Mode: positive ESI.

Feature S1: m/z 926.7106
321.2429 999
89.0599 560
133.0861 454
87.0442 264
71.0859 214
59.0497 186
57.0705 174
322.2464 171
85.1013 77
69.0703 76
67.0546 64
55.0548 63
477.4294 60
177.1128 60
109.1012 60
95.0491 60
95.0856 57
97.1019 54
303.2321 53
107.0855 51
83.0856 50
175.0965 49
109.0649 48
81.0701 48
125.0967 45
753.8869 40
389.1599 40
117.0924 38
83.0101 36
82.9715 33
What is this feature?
Fragments with one fitting formula: 109.1012 C8H13+, 107.0855 C8H11+, 97.1019 C7H13+, 95.0856 C7H11+, 89.0599 C4H9O2+, 87.0442 C4H7O2+, 85.1013 C6H13+, 71.0859 C5H11+, 69.0703 C5H9+, 67.0546 C5H7+, 59.0497 C3H7O+, 57.0705 C4H9+, 55.0548 C4H7+. It comes off at 334 s.

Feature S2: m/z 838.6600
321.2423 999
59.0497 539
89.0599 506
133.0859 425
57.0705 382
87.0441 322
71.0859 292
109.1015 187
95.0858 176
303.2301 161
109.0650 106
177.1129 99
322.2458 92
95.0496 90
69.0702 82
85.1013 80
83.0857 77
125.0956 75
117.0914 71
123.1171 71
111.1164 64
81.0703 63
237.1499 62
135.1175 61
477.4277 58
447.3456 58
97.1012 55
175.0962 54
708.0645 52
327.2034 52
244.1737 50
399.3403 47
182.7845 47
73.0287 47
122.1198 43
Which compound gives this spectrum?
Fragments with one fitting formula: 135.1175 C10H15+, 123.1171 C9H15+, 111.1164 C8H15+, 109.1015 C8H13+, 97.1012 C7H13+, 95.0858 C7H11+, 89.0599 C4H9O2+, 87.0441 C4H7O2+, 85.1013 C6H13+, 83.0857 C6H11+, 81.0703 C6H9+, 71.0859 C5H11+, 69.0702 C5H9+, 59.0497 C3H7O+, 57.0705 C4H9+. It comes off at 335 s.

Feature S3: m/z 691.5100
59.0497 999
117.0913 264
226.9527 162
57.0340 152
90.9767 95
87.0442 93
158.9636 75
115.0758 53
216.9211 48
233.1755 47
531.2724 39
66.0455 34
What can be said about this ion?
Fragments with one fitting formula: 87.0442 C4H7O2+, 59.0497 C3H7O+, 57.0340 C3H5O+. It comes off at 445 s.

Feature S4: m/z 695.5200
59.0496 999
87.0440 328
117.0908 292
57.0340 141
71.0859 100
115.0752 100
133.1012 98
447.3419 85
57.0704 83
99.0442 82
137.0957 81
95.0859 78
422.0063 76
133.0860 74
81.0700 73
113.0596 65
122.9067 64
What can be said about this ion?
Fragments with one fitting formula: 133.1012 C10H13+, 95.0859 C7H11+, 87.0440 C4H7O2+, 81.0700 C6H9+, 71.0859 C5H11+, 59.0496 C3H7O+, 57.0704 C4H9+, 57.0340 C3H5O+. Ranked ion formulas (unconfirmed): C39H71N2O8+ (91% of fragment height). It comes off at 355 s.

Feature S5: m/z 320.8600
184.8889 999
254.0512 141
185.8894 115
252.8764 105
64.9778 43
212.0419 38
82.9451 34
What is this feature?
Reads as inorganic or metal-containing ion. It comes off at 454 s.

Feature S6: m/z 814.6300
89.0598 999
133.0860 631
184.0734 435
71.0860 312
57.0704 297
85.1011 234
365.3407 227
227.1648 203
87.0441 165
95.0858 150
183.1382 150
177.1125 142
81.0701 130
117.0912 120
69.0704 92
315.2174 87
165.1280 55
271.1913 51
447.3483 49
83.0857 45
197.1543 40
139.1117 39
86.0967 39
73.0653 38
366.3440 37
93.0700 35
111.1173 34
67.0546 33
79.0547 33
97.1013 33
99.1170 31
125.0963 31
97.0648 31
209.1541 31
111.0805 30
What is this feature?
Fragments with one fitting formula: 95.0858 C7H11+, 89.0598 C4H9O2+, 87.0441 C4H7O2+, 85.1011 C6H13+, 81.0701 C6H9+, 71.0860 C5H11+, 69.0704 C5H9+, 57.0704 C4H9+. It comes off at 323 s.

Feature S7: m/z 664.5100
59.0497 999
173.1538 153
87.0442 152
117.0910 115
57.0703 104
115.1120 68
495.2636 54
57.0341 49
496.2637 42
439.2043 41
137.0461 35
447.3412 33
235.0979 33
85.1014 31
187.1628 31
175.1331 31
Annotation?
Fragments with one fitting formula: 87.0442 C4H7O2+, 59.0497 C3H7O+, 57.0703 C4H9+. Ranked ion formulas (unconfirmed): C39H70NO7+ (73% of fragment height). It comes off at 379 s.

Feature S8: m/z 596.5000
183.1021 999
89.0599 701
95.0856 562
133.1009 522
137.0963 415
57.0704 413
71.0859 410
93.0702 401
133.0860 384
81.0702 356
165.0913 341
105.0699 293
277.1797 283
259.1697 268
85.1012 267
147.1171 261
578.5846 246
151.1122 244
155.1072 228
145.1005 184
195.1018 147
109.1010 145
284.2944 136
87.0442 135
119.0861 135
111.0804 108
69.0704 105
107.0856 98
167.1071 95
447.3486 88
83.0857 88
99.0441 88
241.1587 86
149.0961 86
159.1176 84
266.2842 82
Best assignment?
Fragments with one fitting formula: 159.1176 C12H15+, 147.1171 C11H15+, 133.1009 C10H13+, 119.0861 C9H11+, 109.1010 C8H13+, 107.0856 C8H11+, 105.0699 C8H9+, 95.0856 C7H11+, 93.0702 C7H9+, 89.0599 C4H9O2+, 87.0442 C4H7O2+, 85.1012 C6H13+, 83.0857 C6H11+, 81.0702 C6H9+, 71.0859 C5H11+, 69.0704 C5H9+, 57.0704 C4H9+. It comes off at 351 s.

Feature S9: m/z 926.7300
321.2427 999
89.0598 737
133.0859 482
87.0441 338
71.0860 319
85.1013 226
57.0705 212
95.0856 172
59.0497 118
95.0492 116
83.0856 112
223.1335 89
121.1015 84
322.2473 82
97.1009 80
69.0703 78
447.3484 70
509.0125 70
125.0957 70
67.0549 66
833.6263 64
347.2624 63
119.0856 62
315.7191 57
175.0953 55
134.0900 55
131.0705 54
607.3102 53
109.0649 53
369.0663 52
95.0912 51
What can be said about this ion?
Fragments with one fitting formula: 121.1015 C9H13+, 119.0856 C9H11+, 97.1009 C7H13+, 95.0856 C7H11+, 89.0598 C4H9O2+, 87.0441 C4H7O2+, 85.1013 C6H13+, 83.0856 C6H11+, 71.0860 C5H11+, 69.0703 C5H9+, 67.0549 C5H7+, 59.0497 C3H7O+, 57.0705 C4H9+. It comes off at 337 s.

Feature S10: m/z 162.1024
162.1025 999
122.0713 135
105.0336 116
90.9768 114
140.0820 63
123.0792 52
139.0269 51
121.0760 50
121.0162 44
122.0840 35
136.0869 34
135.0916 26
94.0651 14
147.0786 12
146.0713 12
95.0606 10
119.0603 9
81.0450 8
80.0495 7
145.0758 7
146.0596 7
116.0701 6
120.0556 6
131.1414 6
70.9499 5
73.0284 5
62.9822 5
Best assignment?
Ion formula C9H12N3+; adduct and structure open. It comes off at 403 s.

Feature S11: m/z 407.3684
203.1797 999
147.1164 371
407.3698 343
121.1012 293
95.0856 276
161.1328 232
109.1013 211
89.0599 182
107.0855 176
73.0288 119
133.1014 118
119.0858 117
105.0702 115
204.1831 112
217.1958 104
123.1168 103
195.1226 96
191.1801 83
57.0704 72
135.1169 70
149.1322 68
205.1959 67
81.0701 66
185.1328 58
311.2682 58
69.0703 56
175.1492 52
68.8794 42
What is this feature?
Fragments with one fitting formula: 161.1328 C12H17+, 149.1322 C11H17+, 135.1169 C10H15+, 133.1014 C10H13+, 123.1168 C9H15+, 121.1012 C9H13+, 119.0858 C9H11+, 109.1013 C8H13+, 107.0855 C8H11+, 105.0702 C8H9+, 95.0856 C7H11+, 89.0599 C4H9O2+, 81.0701 C6H9+, 73.0288 C3H5O2+, 69.0703 C5H9+, 57.0704 C4H9+. Ranked ion formulas (unconfirmed): C30H47+ (83% of fragment height). It comes off at 367 s.

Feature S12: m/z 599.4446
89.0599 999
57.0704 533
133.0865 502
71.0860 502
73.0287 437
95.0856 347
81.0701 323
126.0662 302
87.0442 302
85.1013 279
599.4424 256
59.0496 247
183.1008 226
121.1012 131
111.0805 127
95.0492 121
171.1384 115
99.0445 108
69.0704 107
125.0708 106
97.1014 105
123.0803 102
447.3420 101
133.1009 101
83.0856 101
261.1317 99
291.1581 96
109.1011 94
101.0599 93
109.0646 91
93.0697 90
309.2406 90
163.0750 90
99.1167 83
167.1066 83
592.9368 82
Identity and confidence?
Fragments with one fitting formula: 133.1009 C10H13+, 121.1012 C9H13+, 109.1011 C8H13+, 99.1167 C7H15+, 97.1014 C7H13+, 95.0856 C7H11+, 93.0697 C7H9+, 89.0599 C4H9O2+, 87.0442 C4H7O2+, 85.1013 C6H13+, 83.0856 C6H11+, 81.0701 C6H9+, 73.0287 C3H5O2+, 71.0860 C5H11+, 69.0704 C5H9+, 59.0496 C3H7O+, 57.0704 C4H9+. It comes off at 333 s.

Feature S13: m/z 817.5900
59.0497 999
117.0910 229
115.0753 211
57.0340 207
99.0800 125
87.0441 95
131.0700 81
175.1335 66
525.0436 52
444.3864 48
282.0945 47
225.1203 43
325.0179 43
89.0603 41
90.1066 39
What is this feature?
Fragments with one fitting formula: 87.0441 C4H7O2+, 59.0497 C3H7O+, 57.0340 C3H5O+. It comes off at 354 s.

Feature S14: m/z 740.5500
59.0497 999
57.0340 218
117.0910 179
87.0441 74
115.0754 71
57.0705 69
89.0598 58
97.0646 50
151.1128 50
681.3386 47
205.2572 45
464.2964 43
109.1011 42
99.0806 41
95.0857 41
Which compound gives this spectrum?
Fragments with one fitting formula: 151.1128 C10H15O+, 89.0598 C4H9O2+, 87.0441 C4H7O2+, 59.0497 C3H7O+, 57.0705 C4H9+, 57.0340 C3H5O+. Ranked ion formulas (unconfirmed): C38H78NO12+ (91% of fragment height). It comes off at 358 s.

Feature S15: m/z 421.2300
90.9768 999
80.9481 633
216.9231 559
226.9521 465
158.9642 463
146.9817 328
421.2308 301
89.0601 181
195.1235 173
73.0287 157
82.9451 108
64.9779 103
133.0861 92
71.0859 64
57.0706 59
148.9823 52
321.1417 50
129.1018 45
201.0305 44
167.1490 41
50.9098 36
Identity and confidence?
Fragments with one fitting formula: 89.0601 C4H9O2+, 73.0287 C3H5O2+, 71.0859 C5H11+, 57.0706 C4H9+. It comes off at 459 s.

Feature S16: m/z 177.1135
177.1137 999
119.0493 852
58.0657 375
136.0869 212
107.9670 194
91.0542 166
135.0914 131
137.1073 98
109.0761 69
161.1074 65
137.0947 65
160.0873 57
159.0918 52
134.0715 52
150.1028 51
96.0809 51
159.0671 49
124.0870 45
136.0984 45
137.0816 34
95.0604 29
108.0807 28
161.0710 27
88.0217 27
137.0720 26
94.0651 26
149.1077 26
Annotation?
Ion formula C9H13N4+; adduct and structure open. It comes off at 423 s.

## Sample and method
Organism or sample type: Homo sapiens
Acquired on: Q Exactive
Run details: method: C18 reverse phase, positive ESI, Q Exactive; extract: ethanol-water (9:1); material: oral cavity swab
Repository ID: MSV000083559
